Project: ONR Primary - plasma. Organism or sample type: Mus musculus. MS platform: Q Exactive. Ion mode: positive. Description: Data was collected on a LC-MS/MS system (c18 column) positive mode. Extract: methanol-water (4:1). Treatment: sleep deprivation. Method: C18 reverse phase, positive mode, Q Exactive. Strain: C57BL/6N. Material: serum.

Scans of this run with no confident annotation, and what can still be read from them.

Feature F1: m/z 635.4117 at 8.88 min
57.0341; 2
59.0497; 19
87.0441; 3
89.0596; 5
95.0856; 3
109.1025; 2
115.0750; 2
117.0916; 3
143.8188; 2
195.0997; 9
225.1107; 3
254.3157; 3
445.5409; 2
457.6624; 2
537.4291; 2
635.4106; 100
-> Low-mass fragments fit 117.0916 C6H13O2+, 95.0856 C7H11+, 89.0596 C4H9O2+, 87.0441 C4H7O2+, 59.0497 C3H7O+, 57.0341 C3H5O+. Possible markers: 89.0596 (polyethylene glycol unit). Candidate ion formulas, none certain: C34H60NaO9+ (score 0.32, explains 68%).

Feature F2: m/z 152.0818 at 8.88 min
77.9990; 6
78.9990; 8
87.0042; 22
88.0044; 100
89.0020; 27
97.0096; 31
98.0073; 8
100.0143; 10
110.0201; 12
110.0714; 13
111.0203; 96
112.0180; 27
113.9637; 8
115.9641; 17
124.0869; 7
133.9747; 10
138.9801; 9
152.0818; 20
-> Best ion formula, uncertain: C7H10N3O+. The call may need more than this one scan. Much of the strong signal is not assigned to this ion.

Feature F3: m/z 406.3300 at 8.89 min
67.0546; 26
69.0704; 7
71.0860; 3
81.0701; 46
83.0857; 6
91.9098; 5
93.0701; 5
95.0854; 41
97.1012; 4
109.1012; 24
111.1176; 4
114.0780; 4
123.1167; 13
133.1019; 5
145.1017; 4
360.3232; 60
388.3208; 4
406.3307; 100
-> Low-mass fragments fit 145.1017 C11H13+, 133.1019 C10H13+, 123.1167 C9H15+, 109.1012 C8H13+, 97.1012 C7H13+, 95.0854 C7H11+, 93.0701 C7H9+, 83.0857 C6H11+, 81.0701 C6H9+, 71.0860 C5H11+, 69.0704 C5H9+, 67.0546 C5H7+.

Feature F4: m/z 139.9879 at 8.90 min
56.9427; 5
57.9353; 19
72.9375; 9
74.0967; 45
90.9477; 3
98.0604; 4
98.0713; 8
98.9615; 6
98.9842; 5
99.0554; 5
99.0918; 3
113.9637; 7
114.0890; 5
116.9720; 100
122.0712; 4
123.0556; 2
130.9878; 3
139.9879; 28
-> Unassigned.

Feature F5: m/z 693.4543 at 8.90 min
57.0340; 16 C3H5O+
59.0497; 100 C3H7O+
87.0443; 10 C4H7O2+
89.0597; 12
97.0649; 3
101.0595; 5 C5H9O2+
104.1071; 14
115.0755; 23 C6H11O2+
117.0908; 23 C6H13O2+
125.0960; 3
133.0860; 4
175.1328; 12 C9H19O3+
211.0934; 4
227.1292; 4
345.7505; 2
505.3492; 3
574.9562; 3
693.4536; 23 C37H66NaO10+ precursor
-> Best ion formula, uncertain: C37H66NaO10+.

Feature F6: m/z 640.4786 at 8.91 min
67.0546; 32 C5H7+
81.0701; 43 C6H9+
93.0700; 31 C7H9+
95.0856; 61 C7H11+
99.0805; 31 C6H11O+
107.0856; 23 C8H11+
109.1012; 52 C8H13+
119.0856; 21 C9H11+
121.1012; 49 C9H13+
135.1168; 46 C10H15+
145.1014; 29 C11H13+
155.1066; 25 C9H15O2+
163.1119; 61 C11H15O+
189.1122; 20 C9H17O4+
227.1280; 100 C12H19O4+
325.2010; 38 C18H29O5+
471.3469; 30
489.3573; 45
-> Best ion formula, uncertain: C36H66NO8+. Confidence 0.69.

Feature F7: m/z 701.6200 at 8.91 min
57.0340; 4 C3H5O+
59.0496; 40 C3H7O+
89.0597; 11
105.0699; 40 C8H9+
115.0753; 4 C6H11O2+
117.0699; 22 C9H9+
117.0909; 5 C6H13O2+
131.0855; 31 C10H11+
143.0853; 8 C11H11+
145.1012; 13 C11H13+
159.1174; 4 C12H15+
355.2993; 16 C25H39O+
367.2970; 4 C21H39N2O3+
384.3260; 100 C26H42NO+
385.3301; 13
401.3521; 62 C26H45N2O+
402.3559; 5
665.5958; 19 C44H77N2O2+ (2 H2O lost)
-> Best ion formula, uncertain: C44H81N2O4+. Confidence 0.64.
Chance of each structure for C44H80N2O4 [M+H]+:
- CCCCCCC(O)CCCCCCCCCCC(=O)NCc1cccc(CNC(=O)CCCCCCCCCCC(O)CCCCCC)c1 0.32
- CCCCCCC(O)CCCCCCCCCCC(=O)NCc1ccc(CNC(=O)CCCCCCCCCCC(O)CCCCCC)cc1 0.08
- CCC(O)CCCCCCCCCCCCCCC(=O)NCc1cccc(CNC(=O)CCCCCCCCCCCCCCC(O)CC)c1 0.03
- CCCC(O)CCCCCCCCCCCCCC(=O)NCc1cccc(CNC(=O)CCCCCCCCCCCCCC(O)CCC)c1 0.03
- other 0.54

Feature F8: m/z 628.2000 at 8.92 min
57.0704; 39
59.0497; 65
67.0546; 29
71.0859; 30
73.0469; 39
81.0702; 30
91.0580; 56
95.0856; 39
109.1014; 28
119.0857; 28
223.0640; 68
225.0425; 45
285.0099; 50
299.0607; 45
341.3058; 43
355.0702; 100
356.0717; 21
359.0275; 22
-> Reads as siloxane background ion. Confidence 0.95.

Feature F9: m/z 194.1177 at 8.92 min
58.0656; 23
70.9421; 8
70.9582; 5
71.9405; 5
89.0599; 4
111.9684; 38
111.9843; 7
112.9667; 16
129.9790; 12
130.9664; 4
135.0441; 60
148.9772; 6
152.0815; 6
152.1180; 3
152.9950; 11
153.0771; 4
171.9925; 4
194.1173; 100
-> [M]+ of C11H16NO2; best candidate, uncertain: (4-carboxyphenyl)methyl-trimethylazanium, C[N+](C)(C)Cc1ccc(C(=O)O)cc1.

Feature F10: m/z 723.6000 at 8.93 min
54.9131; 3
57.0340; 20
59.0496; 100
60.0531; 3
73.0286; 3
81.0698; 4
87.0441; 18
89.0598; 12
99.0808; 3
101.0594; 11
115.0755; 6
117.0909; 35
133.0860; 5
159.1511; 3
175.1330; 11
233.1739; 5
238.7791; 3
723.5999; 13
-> Low-mass fragments fit 133.0860 C6H13O3+, 117.0909 C6H13O2+, 115.0755 C6H11O2+, 101.0594 C5H9O2+, 89.0598 C4H9O2+, 87.0441 C4H7O2+, 59.0496 C3H7O+, 57.0340 C3H5O+. Candidate ion formulas, none certain: C39H84N2O7P+ (score 0.11, explains 81%); C40H83O10+ (score 0.10, explains 81%).

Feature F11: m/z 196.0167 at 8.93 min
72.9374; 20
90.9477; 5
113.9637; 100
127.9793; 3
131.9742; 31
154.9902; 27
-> Reads as inorganic or metal-containing ion. Confidence 0.80.

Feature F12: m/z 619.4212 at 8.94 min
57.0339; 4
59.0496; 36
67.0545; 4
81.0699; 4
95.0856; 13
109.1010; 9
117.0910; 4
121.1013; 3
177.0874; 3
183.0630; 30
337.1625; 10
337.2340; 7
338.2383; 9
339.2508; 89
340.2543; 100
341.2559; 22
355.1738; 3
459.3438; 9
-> Low-mass fragments fit 109.1010 C8H13+, 95.0856 C7H11+, 59.0496 C3H7O+.

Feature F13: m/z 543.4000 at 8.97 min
67.0547; 21 C5H7+
71.0859; 7 C5H11+
81.0702; 33 C6H9+
83.0857; 10 C6H11+
95.0858; 33 C7H11+
104.1071; 6 C5H14NO+
107.0856; 22 C8H11+
109.1013; 24 C8H13+
121.1013; 9 C9H13+
131.0856; 6 C10H11+
133.1023; 9 C10H13+
135.1166; 10 C10H15+
184.0746; 7
321.2423; 8 C20H33O3+
338.1446; 7
481.3930; 6
525.4680; 25
543.4014; 100 C29H55N2O7+ precursor
-> Best ion formula, uncertain: C29H55N2O7+. Another ion of the same compound would help confirm this. Confidence 0.74.

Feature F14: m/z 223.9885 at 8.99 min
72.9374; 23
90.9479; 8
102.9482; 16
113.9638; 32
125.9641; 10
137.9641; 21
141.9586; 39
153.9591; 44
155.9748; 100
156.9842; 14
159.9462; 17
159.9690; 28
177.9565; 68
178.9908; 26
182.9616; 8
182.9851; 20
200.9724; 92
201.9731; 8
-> Reads as inorganic or metal-containing ion. Confidence 0.80.

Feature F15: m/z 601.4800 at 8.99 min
55.0546; 4 C4H7+
57.0340; 7 C3H5O+
59.0496; 33 C3H7O+
67.0548; 8 C5H7+
81.0701; 11 C6H9+
83.0856; 6 C6H11+
87.0441; 7 C4H7O2+
89.0599; 6
92.0923; 5
95.0859; 7 C7H11+
97.1015; 6 C7H13+
109.1011; 8 C8H13+
115.0752; 5 C6H11O2+
117.0909; 7 C6H13O2+
121.1010; 5 C9H13+
159.1941; 5
583.4742; 36
601.4789; 100 C36H66NaO5+ precursor
-> Ion C36H66NaO5+, likely [M+Na]+ of C36H66O5; structure open. Confidence 0.78.
Chance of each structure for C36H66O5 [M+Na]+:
- CCCCCC=CCCC(CCCCCCCC(=O)O)OC(CCC=CCCCCC)CCCCCCCC(=O)O 0.08
- CCCCCCCCCCCCCC(O)C1CCC(C(O)CCCCCCCCCCCCC2=CC(C)OC2=O)O1 (in silico) 0.05
- other 0.87

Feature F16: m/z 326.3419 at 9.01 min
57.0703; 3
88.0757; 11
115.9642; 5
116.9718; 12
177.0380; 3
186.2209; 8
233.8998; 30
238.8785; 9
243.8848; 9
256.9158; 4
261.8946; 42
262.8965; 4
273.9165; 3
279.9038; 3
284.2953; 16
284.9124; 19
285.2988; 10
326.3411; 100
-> Best ion formula, uncertain: C21H44NO+.

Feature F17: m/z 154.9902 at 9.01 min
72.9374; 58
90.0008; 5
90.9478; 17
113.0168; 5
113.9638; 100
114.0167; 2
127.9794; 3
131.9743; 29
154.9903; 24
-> Reads as inorganic or metal-containing ion. Confidence 0.80.

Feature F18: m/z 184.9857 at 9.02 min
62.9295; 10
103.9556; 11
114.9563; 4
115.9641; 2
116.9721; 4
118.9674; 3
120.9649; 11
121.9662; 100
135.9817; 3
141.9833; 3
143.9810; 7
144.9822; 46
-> Reads as inorganic or metal-containing ion. Confidence 0.80.

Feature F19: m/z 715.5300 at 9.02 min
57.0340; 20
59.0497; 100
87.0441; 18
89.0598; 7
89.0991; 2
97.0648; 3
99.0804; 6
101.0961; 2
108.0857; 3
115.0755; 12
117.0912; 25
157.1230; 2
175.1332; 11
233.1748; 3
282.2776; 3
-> Low-mass fragments fit 117.0912 C6H13O2+, 115.0755 C6H11O2+, 99.0804 C6H11O+, 89.0598 C4H9O2+, 87.0441 C4H7O2+, 59.0497 C3H7O+, 57.0340 C3H5O+. Candidate ion formulas, none certain: C47H71O5+ (score 0.49, explains 83%).

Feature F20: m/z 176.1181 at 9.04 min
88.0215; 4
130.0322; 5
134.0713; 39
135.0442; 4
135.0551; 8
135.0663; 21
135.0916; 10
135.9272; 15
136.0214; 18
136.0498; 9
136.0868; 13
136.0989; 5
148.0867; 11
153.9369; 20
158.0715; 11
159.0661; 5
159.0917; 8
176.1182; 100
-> Best ion formula, uncertain: C10H14N3+.

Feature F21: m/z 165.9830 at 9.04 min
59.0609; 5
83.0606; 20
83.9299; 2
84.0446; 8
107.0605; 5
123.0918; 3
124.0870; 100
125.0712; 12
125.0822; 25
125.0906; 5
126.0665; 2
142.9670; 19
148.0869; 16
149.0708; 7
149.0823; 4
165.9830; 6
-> No annotation.

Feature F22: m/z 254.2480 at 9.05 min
55.0548; 23 C4H7+ (C12H25NO lost)
57.0705; 33 C4H9+ (C12H23NO lost)
69.0703; 55 C5H9+ (C11H23NO lost)
71.0858; 19 C5H11+ (C11H21NO lost)
81.0702; 28 C6H9+ (C10H23NO lost)
83.0858; 71 C6H11+ (C10H21NO lost)
95.0857; 25 C7H11+ (C9H21NO lost)
97.1013; 53 C7H13+ (C9H19NO lost)
100.0758; 20 C5H10NO+ (C11H22 lost)
107.0855; 16 C8H11+ (C8H21NO lost)
109.1012; 18 C8H13+ (C8H19NO lost)
114.0913; 17 C6H12NO+ (C10H20 lost)
121.1011; 22 C9H13+ (C7H19NO lost)
135.1170; 30 C10H15+ (C6H17NO lost)
149.1329; 21
219.2111; 42 C16H27+ (H2O + NH3 lost)
237.2215; 29 C16H29O+ (NH3 lost)
254.2479; 100 C16H32NO+ precursor
-> Ion C16H32NO+, likely [M+H]+ of C16H31NO; structure open. Likely class: Fatty Acyls. Confidence 0.75.

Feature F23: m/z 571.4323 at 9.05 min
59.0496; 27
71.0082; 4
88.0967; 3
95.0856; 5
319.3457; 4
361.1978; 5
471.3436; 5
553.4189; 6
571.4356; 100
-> Candidate ion formulas, none certain: C31H59N2O7+ (score 0.76, explains 58%); C34H60NaO5+ (score 0.12, explains 58%). If right, neutral C31H58N2O7, [M+H]+. If C31H59N2O7+: fragments: 471.3436 C25H47N2O6+, 361.1978 C16H29N2O7+, 95.0856 C7H11+, 59.0496 C3H7O+.

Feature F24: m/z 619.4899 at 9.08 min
57.0340; 1 C3H5O+
59.0496; 11 C3H7O+
69.0704; 1 C5H9+
71.0856; 1 C5H11+
87.0442; 1 C4H7O2+
89.0597; 1
101.0597; 1 C5H9O2+
115.0755; 1 C6H11O2+
117.0911; 3 C6H13O2+
197.9318; 1
321.2396; 1 C18H34NaO3+
339.2508; 11 C18H36NaO4+
340.2556; 1
423.9545; 1
601.4257; 1
619.4929; 100 C36H68NaO6+ precursor
-> Best ion formula, uncertain: C36H68NaO6+. This scan alone may not settle the call. Confidence 0.85.

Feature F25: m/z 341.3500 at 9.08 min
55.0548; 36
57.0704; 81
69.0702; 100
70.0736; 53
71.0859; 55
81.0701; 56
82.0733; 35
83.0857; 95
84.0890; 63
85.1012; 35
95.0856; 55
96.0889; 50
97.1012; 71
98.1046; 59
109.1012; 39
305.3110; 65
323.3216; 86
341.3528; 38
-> Low-mass fragments fit 109.1012 C8H13+, 97.1012 C7H13+, 95.0856 C7H11+, 85.1012 C6H13+, 83.0857 C6H11+, 81.0701 C6H9+, 71.0859 C5H11+, 69.0702 C5H9+, 57.0704 C4H9+, 55.0548 C4H7+.
